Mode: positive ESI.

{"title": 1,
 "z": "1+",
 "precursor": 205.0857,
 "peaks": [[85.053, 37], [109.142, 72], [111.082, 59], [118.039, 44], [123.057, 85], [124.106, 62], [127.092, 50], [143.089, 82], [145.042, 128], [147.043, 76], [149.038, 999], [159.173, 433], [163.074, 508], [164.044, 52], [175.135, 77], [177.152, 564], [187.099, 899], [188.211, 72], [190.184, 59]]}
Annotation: Mass differences fit C2H2O to 163.074. Tentative composition C12H13O3+. A better scan would help confirm this. Much of the strong signal is not assigned to this ion. It comes off at 48 s.

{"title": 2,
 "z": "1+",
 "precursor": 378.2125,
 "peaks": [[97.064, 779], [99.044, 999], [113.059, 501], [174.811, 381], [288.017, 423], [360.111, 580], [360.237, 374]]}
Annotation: Fragments: 99.044 C5H7O2+, 97.064 C6H9O+. Tentative composition C17H32NO8+. It comes off at 51 s.
Candidates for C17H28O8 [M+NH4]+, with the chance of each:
- C=CC(=O)OCCOCCOCCOCCOCCOC(=O)C(=C)C, p=0.11
- other, p=0.89

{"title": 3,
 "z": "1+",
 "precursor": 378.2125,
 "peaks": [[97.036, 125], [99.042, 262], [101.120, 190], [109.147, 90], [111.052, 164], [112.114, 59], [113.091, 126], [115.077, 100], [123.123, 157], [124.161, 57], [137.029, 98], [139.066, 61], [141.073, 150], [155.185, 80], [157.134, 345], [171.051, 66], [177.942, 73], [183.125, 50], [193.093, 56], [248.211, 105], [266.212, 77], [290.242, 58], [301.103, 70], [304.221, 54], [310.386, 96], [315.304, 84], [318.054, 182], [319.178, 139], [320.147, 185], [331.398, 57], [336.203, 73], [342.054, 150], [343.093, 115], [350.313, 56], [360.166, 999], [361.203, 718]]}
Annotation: Tentative composition C17H32NO8+. A better scan would help confirm this. Much of the strong signal is not assigned to this ion. It comes off at 53 s.

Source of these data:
Sample origin: Homo sapiens
Acquired on: LTQ Velos ETD
This injection: material: cerebrospinal fluid; method: LC-MS/MS lipidomics, positive mode; clinical group: reference population, no known metabolic disease
Data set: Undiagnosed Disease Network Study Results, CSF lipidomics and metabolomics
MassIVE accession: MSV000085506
